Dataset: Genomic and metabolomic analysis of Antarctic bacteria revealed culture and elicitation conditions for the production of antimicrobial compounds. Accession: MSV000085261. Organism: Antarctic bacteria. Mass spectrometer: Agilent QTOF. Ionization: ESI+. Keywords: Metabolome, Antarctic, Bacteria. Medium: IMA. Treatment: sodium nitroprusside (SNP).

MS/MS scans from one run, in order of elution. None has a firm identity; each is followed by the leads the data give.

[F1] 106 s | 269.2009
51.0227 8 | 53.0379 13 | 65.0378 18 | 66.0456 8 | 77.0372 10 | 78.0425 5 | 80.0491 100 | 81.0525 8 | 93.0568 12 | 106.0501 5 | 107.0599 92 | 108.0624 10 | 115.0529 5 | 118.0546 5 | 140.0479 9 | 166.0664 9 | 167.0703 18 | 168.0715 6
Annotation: [M+H]+ of C18H24N2, probably 6PPD, CC(C)CC(C)Nc1ccc(Nc2ccccc2)cc1. Likely class: Organonitrogen compounds.
Candidates for C18H24N2 [M+H]+, with the chance of each: 6PPD, CC(C)CC(C)Nc1ccc(Nc2ccccc2)cc1 (88%); 4-N-hexan-2-yl-1-N-phenylbenzene-1,4-diamine, CCCCC(C)Nc1ccc(Nc2ccccc2)cc1 (4%); none of these (8%)
Assigned peaks: 51.0227 = C4H3+; 53.0379 = C4H5+; 65.0378 = C5H5+; 77.0372 = C6H5+ phenyl; 80.0491 = C5H6N+; 107.0599 = C6H7N2+; 115.0529 = C9H7+; 140.0479 = C10H6N+

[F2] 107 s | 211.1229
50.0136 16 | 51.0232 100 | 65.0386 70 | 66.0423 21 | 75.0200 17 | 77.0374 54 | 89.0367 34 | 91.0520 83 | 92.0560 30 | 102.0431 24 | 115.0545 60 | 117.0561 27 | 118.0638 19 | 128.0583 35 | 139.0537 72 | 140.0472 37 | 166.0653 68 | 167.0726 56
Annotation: Likely formula C14H14N2 ([M+H]+, ion C14H15N2+).
Candidates for C14H14N2 [M+H]+, with the chance of each: N,N-diphenylaziridin-1-amine, c1ccc(N(c2ccccc2)N2CC2)cc1 (7%); 2-ethenyl-1,1-diphenylhydrazine, C=CNN(c1ccccc1)c1ccccc1 (5%); none of these (88%)
Assigned peaks: 51.0232 = C4H3+; 65.0386 = C5H5+; 77.0374 = C6H5+; 89.0367 = C7H5+; 115.0545 = C9H7+ (loss of C5H8N2); 118.0638 = C8H8N+ (loss of C6H7N); 139.0537 = C11H7+ (loss of C3H8N2); 166.0653 = C12H8N+ (loss of C2H7N)

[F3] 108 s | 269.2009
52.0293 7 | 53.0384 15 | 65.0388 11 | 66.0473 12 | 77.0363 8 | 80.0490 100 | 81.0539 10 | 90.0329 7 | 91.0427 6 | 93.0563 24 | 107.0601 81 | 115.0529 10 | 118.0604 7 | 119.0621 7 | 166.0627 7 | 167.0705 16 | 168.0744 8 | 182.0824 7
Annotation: [M+H]+ of C18H24N2, probably 6PPD, CC(C)CC(C)Nc1ccc(Nc2ccccc2)cc1. Likely class: Organonitrogen compounds.
Candidates for C18H24N2 [M+H]+, with the chance of each: 6PPD, CC(C)CC(C)Nc1ccc(Nc2ccccc2)cc1 (88%); 4-N-hexan-2-yl-1-N-phenylbenzene-1,4-diamine, CCCCC(C)Nc1ccc(Nc2ccccc2)cc1 (4%); none of these (8%)
Assigned peaks: 53.0384 = C4H5+; 65.0388 = C5H5+; 80.0490 = C5H6N+; 90.0329 = C6H4N+; 107.0601 = C6H7N2+; 115.0529 = C9H7+

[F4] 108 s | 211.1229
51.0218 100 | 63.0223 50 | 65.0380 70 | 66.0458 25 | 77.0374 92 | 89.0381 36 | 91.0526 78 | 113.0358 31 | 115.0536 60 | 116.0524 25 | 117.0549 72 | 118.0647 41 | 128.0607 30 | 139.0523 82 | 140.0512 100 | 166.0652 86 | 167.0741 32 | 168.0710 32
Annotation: The ion is C14H15N2+.
Assigned peaks: 51.0218 = C4H3+; 63.0223 = C5H3+; 65.0380 = C5H5+; 77.0374 = C6H5+; 89.0381 = C7H5+; 91.0526 = C7H7+; 115.0536 = C9H7+ (loss of C5H8N2); 118.0647 = C8H8N+ (loss of C6H7N); 139.0523 = C11H7+ (loss of C3H8N2); 166.0652 = C12H8N+ (loss of C2H7N)

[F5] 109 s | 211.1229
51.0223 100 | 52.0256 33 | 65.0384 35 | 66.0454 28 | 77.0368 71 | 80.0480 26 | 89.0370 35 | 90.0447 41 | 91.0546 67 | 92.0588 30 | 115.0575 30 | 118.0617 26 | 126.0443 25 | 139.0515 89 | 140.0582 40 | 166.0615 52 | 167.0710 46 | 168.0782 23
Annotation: The ion is C14H15N2+. This scan alone may not settle the call. Some main peaks are unassigned, so the spectrum may be mixed.

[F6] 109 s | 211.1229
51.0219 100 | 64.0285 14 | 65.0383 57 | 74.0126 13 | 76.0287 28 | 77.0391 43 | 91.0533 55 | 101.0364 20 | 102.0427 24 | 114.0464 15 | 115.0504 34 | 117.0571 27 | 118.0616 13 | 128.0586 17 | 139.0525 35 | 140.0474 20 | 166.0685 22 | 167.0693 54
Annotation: Likely formula C14H14N2 ([M+H]+, ion C14H15N2+). This scan alone may not settle the call.
Assigned peaks: 51.0219 = C4H3+; 65.0383 = C5H5+; 77.0391 = C6H5+; 91.0533 = C7H7+; 139.0525 = C11H7+ (loss of C3H8N2); 140.0474 = C10H6N+ (loss of C4H9N)

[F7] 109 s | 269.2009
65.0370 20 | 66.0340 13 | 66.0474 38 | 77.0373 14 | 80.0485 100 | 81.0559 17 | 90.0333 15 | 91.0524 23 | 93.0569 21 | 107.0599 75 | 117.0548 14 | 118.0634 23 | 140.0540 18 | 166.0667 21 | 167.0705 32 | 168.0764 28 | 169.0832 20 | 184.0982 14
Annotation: [M+H]+ of C18H24N2, probably 6PPD, CC(C)CC(C)Nc1ccc(Nc2ccccc2)cc1. Likely class: Organonitrogen compounds.
Candidates for C18H24N2 [M+H]+, with the chance of each: 6PPD, CC(C)CC(C)Nc1ccc(Nc2ccccc2)cc1 (85%); 4-N-hexan-2-yl-1-N-phenylbenzene-1,4-diamine, CCCCC(C)Nc1ccc(Nc2ccccc2)cc1 (4%); none of these (11%)
Assigned peaks: 65.0370 = C5H5+; 66.0340 = C4H4N+; 77.0373 = C6H5+ phenyl; 80.0485 = C5H6N+; 90.0333 = C6H4N+; 91.0524 = C7H7+; 107.0599 = C6H7N2+; 118.0634 = C8H8N+

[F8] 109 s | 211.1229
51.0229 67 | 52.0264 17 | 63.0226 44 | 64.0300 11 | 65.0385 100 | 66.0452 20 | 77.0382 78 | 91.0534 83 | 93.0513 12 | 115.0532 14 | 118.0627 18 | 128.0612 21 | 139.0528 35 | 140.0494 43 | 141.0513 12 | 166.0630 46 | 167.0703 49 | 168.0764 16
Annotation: Likely formula C14H14N2 ([M+H]+, ion C14H15N2+).
Candidates for C14H14N2 [M+H]+, with the chance of each: N,N-diphenylaziridin-1-amine, c1ccc(N(c2ccccc2)N2CC2)cc1 (7%); 2-ethenyl-1,1-diphenylhydrazine, C=CNN(c1ccccc1)c1ccccc1 (5%); none of these (88%)
Assigned peaks: 51.0229 = C4H3+; 63.0226 = C5H3+; 65.0385 = C5H5+; 77.0382 = C6H5+; 91.0534 = C7H7+; 115.0532 = C9H7+ (loss of C5H8N2); 139.0528 = C11H7+ (loss of C3H8N2); 140.0494 = C10H6N+ (loss of C4H9N); 166.0630 = C12H8N+ (loss of C2H7N)

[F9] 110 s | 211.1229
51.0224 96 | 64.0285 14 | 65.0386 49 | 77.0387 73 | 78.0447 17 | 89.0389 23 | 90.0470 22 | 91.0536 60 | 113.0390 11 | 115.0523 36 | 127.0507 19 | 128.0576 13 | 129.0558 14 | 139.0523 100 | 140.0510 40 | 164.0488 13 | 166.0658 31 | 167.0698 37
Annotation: Likely formula C14H14N2 ([M+H]+, ion C14H15N2+).
Candidates for C14H14N2 [M+H]+, with the chance of each: N,N-diphenylaziridin-1-amine, c1ccc(N(c2ccccc2)N2CC2)cc1 (7%); 2-ethenyl-1,1-diphenylhydrazine, C=CNN(c1ccccc1)c1ccccc1 (5%); none of these (88%)
Assigned peaks: 51.0224 = C4H3+; 65.0386 = C5H5+; 77.0387 = C6H5+; 89.0389 = C7H5+; 91.0536 = C7H7+; 113.0390 = C9H5+ (loss of C5H10N2); 115.0523 = C9H7+ (loss of C5H8N2); 139.0523 = C11H7+ (loss of C3H8N2); 166.0658 = C12H8N+ (loss of C2H7N)

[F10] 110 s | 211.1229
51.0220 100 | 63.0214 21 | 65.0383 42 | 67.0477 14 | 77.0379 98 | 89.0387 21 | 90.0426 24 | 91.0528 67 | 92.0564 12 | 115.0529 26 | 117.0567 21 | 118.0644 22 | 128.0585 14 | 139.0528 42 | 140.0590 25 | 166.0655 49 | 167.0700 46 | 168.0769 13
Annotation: Likely formula C14H14N2 ([M+H]+, ion C14H15N2+).
Candidates for C14H14N2 [M+H]+, with the chance of each: N,N-diphenylaziridin-1-amine, c1ccc(N(c2ccccc2)N2CC2)cc1 (7%); 2-ethenyl-1,1-diphenylhydrazine, C=CNN(c1ccccc1)c1ccccc1 (5%); none of these (88%)
Assigned peaks: 51.0220 = C4H3+; 63.0214 = C5H3+; 65.0383 = C5H5+; 77.0379 = C6H5+; 89.0387 = C7H5+; 91.0528 = C7H7+; 115.0529 = C9H7+ (loss of C5H8N2); 118.0644 = C8H8N+ (loss of C6H7N); 139.0528 = C11H7+ (loss of C3H8N2); 166.0655 = C12H8N+ (loss of C2H7N)

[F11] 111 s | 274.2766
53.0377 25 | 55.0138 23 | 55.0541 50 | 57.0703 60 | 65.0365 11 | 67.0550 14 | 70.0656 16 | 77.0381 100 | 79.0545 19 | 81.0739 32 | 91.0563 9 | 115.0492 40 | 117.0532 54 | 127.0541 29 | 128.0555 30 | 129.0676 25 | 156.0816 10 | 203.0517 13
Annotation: Fragments with one fitting formula: 70.0656 C4H8N+, 67.0550 C5H7+, 57.0703 C4H9+, 55.0541 C4H7+.

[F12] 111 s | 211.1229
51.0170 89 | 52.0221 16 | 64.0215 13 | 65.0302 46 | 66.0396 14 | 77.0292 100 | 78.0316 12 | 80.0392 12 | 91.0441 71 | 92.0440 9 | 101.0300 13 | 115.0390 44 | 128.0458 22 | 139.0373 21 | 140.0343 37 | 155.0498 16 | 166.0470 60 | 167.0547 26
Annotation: Best ion formula, uncertain: C14H15N2+. This scan alone may not settle the call. Some main peaks are unassigned, so the spectrum may be mixed.

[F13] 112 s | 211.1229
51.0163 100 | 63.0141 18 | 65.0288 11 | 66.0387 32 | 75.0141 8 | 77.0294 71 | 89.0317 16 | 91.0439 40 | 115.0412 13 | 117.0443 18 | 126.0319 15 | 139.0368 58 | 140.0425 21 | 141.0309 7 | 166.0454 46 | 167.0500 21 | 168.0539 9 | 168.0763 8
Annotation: Best ion formula, uncertain: C14H15N2+. This scan alone may not settle the call. Some main peaks are unassigned, so the spectrum may be mixed.

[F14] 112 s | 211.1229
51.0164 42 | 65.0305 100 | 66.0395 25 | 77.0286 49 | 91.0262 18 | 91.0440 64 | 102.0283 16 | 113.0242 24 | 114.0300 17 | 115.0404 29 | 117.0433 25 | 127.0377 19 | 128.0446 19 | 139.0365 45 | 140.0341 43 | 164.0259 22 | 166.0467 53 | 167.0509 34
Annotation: Best ion formula, uncertain: C14H15N2+. This scan alone may not settle the call. Some main peaks are unassigned, so the spectrum may be mixed.

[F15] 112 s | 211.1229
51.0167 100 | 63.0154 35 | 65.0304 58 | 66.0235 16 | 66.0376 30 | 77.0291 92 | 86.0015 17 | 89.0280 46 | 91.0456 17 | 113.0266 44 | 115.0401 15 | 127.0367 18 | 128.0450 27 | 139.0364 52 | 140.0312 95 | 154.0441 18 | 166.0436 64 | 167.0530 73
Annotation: Best ion formula, uncertain: C14H15N2+. This scan alone may not settle the call. Some main peaks are unassigned, so the spectrum may be mixed.

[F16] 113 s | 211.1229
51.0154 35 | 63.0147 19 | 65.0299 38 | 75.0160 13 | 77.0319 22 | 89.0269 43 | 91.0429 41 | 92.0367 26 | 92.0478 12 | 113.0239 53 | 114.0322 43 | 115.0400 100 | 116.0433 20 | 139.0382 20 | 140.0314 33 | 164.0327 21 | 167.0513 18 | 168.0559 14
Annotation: Best ion formula, uncertain: C14H15N2+. This scan alone may not settle the call. Some main peaks are unassigned, so the spectrum may be mixed.

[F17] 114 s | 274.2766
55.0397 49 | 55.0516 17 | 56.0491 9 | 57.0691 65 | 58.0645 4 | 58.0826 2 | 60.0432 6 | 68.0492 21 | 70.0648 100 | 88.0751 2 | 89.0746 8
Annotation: Fragments with one fitting formula: 70.0648 C4H8N+, 60.0432 C2H6NO+, 57.0691 C4H9+, 56.0491 C3H6N+.

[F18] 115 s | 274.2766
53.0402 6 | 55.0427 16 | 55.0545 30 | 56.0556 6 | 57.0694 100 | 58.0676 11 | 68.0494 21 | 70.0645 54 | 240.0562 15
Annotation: Fragments with one fitting formula: 70.0645 C4H8N+, 68.0494 C4H6N+, 57.0694 C4H9+, 55.0545 C4H7+.

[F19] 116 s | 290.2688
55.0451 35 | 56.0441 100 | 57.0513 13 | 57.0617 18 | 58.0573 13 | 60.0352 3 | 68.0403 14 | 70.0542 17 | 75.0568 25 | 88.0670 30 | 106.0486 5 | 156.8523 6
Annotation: Best ion formula, uncertain: C16H36NO3+. This scan alone may not settle the call. Some main peaks are unassigned, so the spectrum may be mixed.

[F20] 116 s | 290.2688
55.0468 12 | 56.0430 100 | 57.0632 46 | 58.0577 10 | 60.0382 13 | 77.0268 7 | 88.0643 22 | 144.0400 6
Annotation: Best ion formula, uncertain: C16H36NO3+. This scan alone may not settle the call. Some main peaks are unassigned, so the spectrum may be mixed.

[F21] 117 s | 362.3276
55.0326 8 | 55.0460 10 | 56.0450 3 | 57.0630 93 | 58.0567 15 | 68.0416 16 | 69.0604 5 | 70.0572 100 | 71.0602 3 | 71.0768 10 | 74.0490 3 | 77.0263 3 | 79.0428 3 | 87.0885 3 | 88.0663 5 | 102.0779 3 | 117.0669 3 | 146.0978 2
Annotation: Best ion formula, uncertain: C20H44NO4+. This scan alone may not settle the call. Some main peaks are unassigned, so the spectrum may be mixed.

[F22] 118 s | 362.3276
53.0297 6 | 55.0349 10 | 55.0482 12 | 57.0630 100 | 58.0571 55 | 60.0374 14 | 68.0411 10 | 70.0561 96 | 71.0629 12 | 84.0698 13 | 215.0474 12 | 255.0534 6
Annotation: Best ion formula, uncertain: C20H44NO4+. This scan alone may not settle the call. Some main peaks are unassigned, so the spectrum may be mixed.

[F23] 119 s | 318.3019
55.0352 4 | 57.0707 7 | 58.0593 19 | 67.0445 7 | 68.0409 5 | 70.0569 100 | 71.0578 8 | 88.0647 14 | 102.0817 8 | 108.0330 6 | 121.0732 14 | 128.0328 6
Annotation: Best ion formula, uncertain: C18H40NO3+. This scan alone may not settle the call. Some main peaks are unassigned, so the spectrum may be mixed.

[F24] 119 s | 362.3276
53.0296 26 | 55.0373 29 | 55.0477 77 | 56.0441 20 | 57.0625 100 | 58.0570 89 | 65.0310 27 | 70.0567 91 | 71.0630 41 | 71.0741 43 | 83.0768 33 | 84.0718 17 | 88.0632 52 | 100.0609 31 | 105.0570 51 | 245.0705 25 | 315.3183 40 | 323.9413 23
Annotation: The ion is C20H44NO4+. This scan alone may not settle the call. Some main peaks are unassigned, so the spectrum may be mixed.

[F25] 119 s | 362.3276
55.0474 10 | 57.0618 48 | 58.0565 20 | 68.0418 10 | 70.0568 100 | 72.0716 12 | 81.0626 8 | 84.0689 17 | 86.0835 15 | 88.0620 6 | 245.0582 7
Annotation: Best ion formula, uncertain: C20H44NO4+. This scan alone may not settle the call. Some main peaks are unassigned, so the spectrum may be mixed.
